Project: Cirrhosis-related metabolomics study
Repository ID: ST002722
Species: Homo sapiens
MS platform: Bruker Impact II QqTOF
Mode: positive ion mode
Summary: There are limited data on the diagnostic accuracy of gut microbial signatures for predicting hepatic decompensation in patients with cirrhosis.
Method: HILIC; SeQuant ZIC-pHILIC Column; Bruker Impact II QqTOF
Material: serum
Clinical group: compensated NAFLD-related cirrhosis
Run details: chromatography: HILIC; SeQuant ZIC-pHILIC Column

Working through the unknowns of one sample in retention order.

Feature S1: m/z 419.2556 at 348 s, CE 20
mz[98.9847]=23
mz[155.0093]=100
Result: Ion formula probably C21H40O6P+. Possibly formed in the source. (p = 0.83).
Peaks:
  m/z 98.9847 H4O4P+
  m/z 155.0093 C3H8O5P+

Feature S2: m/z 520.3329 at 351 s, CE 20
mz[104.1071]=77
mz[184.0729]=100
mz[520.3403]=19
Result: Likely formula C26H50NO7P ([M+H]+, ion C26H51NO7P+). Class: Glycerophospholipids. (p = 0.96).
Peaks:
  m/z 104.1071 C5H14NO+
  m/z 184.0729 C5H15NO4P+
  m/z 520.3403 C26H51NO7P+ precursor

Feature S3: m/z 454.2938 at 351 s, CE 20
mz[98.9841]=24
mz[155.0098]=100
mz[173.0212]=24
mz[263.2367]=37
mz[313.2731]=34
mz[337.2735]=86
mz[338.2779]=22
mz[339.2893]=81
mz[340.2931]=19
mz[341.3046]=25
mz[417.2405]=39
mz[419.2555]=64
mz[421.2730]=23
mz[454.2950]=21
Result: A weak lead: LPE 16:0, C21H44NO7P, [M+H]+. This scan alone may not settle the call. (p = 0.51).
Peaks:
  m/z 98.9841 H4O4P+
  m/z 155.0098 C3H8O5P+
  m/z 263.2367 C18H31O+
  m/z 313.2731 C19H37O3+
  m/z 419.2555 C21H40O6P+
  m/z 454.2950 C21H45NO7P+ precursor

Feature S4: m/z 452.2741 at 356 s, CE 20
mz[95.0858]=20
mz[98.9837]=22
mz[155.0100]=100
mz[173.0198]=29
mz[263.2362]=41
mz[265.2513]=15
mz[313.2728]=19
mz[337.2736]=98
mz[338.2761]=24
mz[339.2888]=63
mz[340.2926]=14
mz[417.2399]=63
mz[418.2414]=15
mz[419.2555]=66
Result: Ion formula probably C21H43NO7P+. Class: Glycerophospholipids. (p = 0.73).
Peaks:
  m/z 95.0858 C7H11+
  m/z 98.9837 H4O4P+
  m/z 155.0100 C3H8O5P+
  m/z 173.0198 C3H10O6P+
  m/z 263.2362 C18H31O+
  m/z 265.2513 C18H33O+
  m/z 313.2728 C19H37O3+
  m/z 417.2399 C21H38O6P+

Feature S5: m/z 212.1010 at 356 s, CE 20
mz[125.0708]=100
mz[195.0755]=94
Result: Likely formula C9H13N3O3 ([M+H]+, ion C9H14N3O3+). (p = 0.74).
Peaks:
  m/z 125.0708 C6H9N2O+
  m/z 195.0755 C9H11N2O3+

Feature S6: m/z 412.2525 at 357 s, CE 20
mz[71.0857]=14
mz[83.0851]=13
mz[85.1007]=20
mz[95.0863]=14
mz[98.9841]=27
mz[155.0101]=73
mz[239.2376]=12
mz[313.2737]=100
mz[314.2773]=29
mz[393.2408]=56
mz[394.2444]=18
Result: A weak lead: LPA 16:0, C19H39O7P, [M+H]+. What was isolated is the M+1 isotope of that ion. (p = 0.53)

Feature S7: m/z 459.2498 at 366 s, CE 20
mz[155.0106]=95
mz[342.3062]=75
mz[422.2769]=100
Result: Ion formula probably C21H41NaO7P+. This ion alone may not settle the call. Some main peaks are unassigned, so the spectrum may be mixed.

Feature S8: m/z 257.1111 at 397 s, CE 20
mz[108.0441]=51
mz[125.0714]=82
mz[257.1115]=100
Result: Likely formula C11H16N2O5 ([M+H]+, ion C11H17N2O5+). This scan alone may not settle the call. (p = 0.91).
Chance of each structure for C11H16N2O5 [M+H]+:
  1-(beta-Ribofuranosyl)-1,4-dihydronicotinamide, NC(=O)C1=CN(C2OC(CO)C(O)C2O)C=CC1 42%
  O=C(NC1OC(CO)C(O)C1O)C1C=CC=NC1 3%
  other 55%
Peaks:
  m/z 108.0441 C6H6NO+
  m/z 125.0714 C6H9N2O+
  m/z 257.1115 C11H17N2O5+ precursor

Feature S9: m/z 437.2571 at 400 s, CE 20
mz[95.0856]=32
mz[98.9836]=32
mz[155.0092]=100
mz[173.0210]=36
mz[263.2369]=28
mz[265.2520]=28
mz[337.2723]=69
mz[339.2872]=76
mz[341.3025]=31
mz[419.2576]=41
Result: A weak lead: LPA 18:2, C21H39O7P, [M+H]+. What was isolated is the M+2 isotope of that ion. (p = 0.55)

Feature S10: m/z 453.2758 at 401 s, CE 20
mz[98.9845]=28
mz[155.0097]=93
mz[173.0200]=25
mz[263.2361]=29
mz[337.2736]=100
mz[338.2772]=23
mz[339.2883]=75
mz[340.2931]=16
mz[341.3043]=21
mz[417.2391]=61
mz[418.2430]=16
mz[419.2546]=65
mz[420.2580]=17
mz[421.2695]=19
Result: Ion formula probably C21H43NO7P+. What was isolated is the M+1 isotope of that ion. (p = 0.52)

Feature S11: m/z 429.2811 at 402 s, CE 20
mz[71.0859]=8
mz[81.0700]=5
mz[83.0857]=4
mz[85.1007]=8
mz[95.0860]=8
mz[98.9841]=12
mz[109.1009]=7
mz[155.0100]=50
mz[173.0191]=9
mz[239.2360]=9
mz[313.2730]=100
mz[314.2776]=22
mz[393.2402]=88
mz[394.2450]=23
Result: Ion formula probably C19H43NO7P+. What was isolated is the M+1 isotope of that ion. (p = 0.62)

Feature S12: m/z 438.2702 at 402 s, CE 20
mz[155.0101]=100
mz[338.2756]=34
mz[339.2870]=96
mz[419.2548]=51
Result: Likely the lipid LPA 18:1 (C21H41O7P, [M+H]+). What was isolated is the M+1 isotope of that ion. (p = 0.85)

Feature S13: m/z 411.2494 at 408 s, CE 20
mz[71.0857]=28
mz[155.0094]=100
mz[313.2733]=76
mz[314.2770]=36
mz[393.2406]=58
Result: Likely the lipid LPA 16:0 (C19H39O7P, [M+H]+). (p = 0.72).
Peaks:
  m/z 71.0857 C5H11+
  m/z 155.0094 C3H8O5P+
  m/z 313.2733 C19H37O3+
  m/z 393.2406 C19H38O6P+

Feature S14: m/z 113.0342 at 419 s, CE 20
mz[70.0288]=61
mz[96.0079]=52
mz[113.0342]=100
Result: Likely Uracil, O=c1cc[nH]c(=O)[nH]1 (C4H4N2O2, [M+H]+). Class: Diazines. (p = 0.80).
Chance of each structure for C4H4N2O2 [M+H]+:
  Uracil, O=c1cc[nH]c(=O)[nH]1 80%
  other 20%
Peaks:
  m/z 70.0288 C3H4NO+
  m/z 96.0079 C4H2NO2+
  m/z 113.0342 C4H5N2O2+ precursor

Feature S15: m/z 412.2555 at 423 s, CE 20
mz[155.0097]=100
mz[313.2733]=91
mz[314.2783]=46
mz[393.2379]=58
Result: Likely the lipid LPA 16:0 (C19H39O7P, [M+H]+). What was isolated is the M+1 isotope of that ion. (p = 0.87)

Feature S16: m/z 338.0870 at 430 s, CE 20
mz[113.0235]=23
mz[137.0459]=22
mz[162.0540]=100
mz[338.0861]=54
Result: Ion formula probably C15H16NO8+. (p = 0.64).
Chance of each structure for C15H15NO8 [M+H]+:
  O=C(O)C1OC(Oc2cnc3c(O)cccc3c2)C(O)C(O)C1O 33%
  other 67%
Peaks:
  m/z 113.0235 C5H5O3+
  m/z 137.0459 C4H9O5+
  m/z 162.0540 C9H8NO2+
  m/z 338.0861 C15H16NO8+ precursor

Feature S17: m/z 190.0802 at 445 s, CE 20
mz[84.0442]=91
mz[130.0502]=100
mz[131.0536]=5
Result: Likely formula C6H11N3O4 ([M+H]+, ion C6H12N3O4+). Class: Carboxylic acids and derivatives. (p = 0.90).
Chance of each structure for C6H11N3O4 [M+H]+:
  5-amino-2-(carbamoylamino)-5-oxopentanoic acid, NC(=O)CCC(NC(N)=O)C(=O)O 13%
  2-Guanidinopentanedioic acid, NC(N)=NC(CCC(=O)O)C(=O)O 11%
  other 76%
Peaks:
  m/z 84.0442 C4H6NO+
  m/z 130.0502 C5H8NO3+

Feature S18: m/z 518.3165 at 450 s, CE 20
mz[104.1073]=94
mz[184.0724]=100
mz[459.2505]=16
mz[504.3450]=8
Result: Ion formula probably C24H50NNaO7P+. This ion alone may not settle the call. (p = 0.73).
Peaks:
  m/z 104.1073 C5H14NO+
  m/z 459.2505 C21H41NaO7P+

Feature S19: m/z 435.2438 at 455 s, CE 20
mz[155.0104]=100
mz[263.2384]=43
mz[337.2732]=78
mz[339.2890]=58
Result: Likely the lipid LPA 18:2 (C21H39O7P, [M+H]+). (p = 0.82).
Peaks:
  m/z 155.0104 C3H8O5P+
  m/z 263.2384 C18H31O+
  m/z 337.2732 C21H37O3+
  m/z 339.2890 C21H39O3+

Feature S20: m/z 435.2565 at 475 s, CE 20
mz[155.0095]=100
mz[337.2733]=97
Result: A weak lead: LPA 18:2, C21H39O7P, [M+H]+. (p = 0.68).
Peaks:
  m/z 155.0095 C3H8O5P+
  m/z 337.2733 C21H37O3+

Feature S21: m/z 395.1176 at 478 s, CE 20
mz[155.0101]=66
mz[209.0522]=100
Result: The ion is C14H20N4NaO8+. Class: Carboxylic acids and derivatives. This ion alone may not settle the call. (p = 0.96)

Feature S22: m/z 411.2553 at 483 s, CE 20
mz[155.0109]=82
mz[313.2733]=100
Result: Likely the lipid LPA 16:0 (C19H39O7P, [M+H]+). (p = 0.77).
Peaks:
  m/z 313.2733 C19H37O3+

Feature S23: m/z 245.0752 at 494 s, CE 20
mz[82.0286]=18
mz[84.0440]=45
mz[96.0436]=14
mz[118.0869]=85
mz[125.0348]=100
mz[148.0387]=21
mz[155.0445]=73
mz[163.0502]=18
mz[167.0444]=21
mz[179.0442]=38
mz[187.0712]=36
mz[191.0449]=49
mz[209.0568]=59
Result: Likely Pseudouridine, O=c1[nH]cc(C2OC(CO)C(O)C2O)c(=O)[nH]1 (C9H12N2O6, [M+H]+). Class: Nucleoside and nucleotide analogues. (p = 0.73).
Chance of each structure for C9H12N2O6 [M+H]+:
  Pseudouridine, O=c1[nH]cc(C2OC(CO)C(O)C2O)c(=O)[nH]1 73%
  5-(3,4,5-trihydroxyoxan-2-yl)-1H-pyrimidine-2,4-dione, O=c1[nH]cc(C2OCC(O)C(O)C2O)c(=O)[nH]1 7%
  O=c1[nH]cc(C2(O)CC(O)C(CO)O2)c(=O)[nH]1 7%
  O=C1C=NC(C2OC(CO)C(O)C2O)C(=O)N1 4%
  other 9%
Peaks:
  m/z 82.0286 C4H4NO+
  m/z 84.0440 C4H6NO+
  m/z 96.0436 C5H6NO+
  m/z 125.0348 C5H5N2O2+
  m/z 148.0387 C8H6NO2+
  m/z 155.0445 C6H7N2O3+
  m/z 163.0502 C8H7N2O2+
  m/z 167.0444 C7H7N2O3+
  m/z 179.0442 C8H7N2O3+
  m/z 187.0712 C7H11N2O4+
  m/z 191.0449 C9H7N2O3+
  m/z 209.0568 C9H9N2O4+

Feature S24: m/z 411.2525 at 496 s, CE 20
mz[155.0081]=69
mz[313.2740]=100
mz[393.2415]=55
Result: Likely the lipid LPA 16:0 (C19H39O7P, [M+H]+). (p = 0.74).
Peaks:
  m/z 313.2740 C19H37O3+
  m/z 393.2415 C19H38O6P+

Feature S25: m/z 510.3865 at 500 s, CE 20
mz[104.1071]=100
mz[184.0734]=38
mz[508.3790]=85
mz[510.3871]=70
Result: Likely formula C26H56NO6P ([M+H]+, ion C26H57NO6P+). Class: Glycerophospholipids. (p = 0.97).
Peaks:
  m/z 104.1071 C5H14NO+
  m/z 510.3871 C26H57NO6P+ precursor

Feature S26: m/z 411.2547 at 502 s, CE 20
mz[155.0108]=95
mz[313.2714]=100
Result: Likely the lipid LPA 16:0 (C19H39O7P, [M+H]+). (p = 0.77).
Peaks:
  m/z 313.2714 C19H37O3+

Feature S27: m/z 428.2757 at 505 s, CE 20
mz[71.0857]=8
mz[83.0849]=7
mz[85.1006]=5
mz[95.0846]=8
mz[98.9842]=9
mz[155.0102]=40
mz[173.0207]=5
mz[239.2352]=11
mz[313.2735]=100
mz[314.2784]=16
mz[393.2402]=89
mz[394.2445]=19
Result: The ion is C19H43NO7P+. Class: Glycerophospholipids. This scan alone may not settle the call. (p = 0.96).
Peaks:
  m/z 71.0857 C5H11+
  m/z 83.0849 C6H11+
  m/z 85.1006 C6H13+
  m/z 95.0846 C7H11+
  m/z 98.9842 H4O4P+
  m/z 155.0102 C3H8O5P+
  m/z 173.0207 C3H10O6P+
  m/z 239.2352 C16H31O+
  m/z 393.2402 C19H38O6P+

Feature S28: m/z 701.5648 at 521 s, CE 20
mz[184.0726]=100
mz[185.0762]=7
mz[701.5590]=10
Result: Likely formula C39H77N2O6P ([M+H]+, ion C39H78N2O6P+). Class: Sphingolipids. This scan alone may not settle the call. (p = 0.88).
Peaks:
  m/z 184.0726 C5H15NO4P+
  m/z 701.5590 C39H78N2O6P+ precursor

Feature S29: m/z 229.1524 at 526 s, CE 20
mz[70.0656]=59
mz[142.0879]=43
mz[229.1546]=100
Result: Ion formula probably C11H21N2O3+. This scan alone may not settle the call. (p = 0.83).
Peaks:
  m/z 70.0656 C4H8N+
  m/z 142.0879 C7H12NO2+
  m/z 229.1546 C11H21N2O3+ precursor
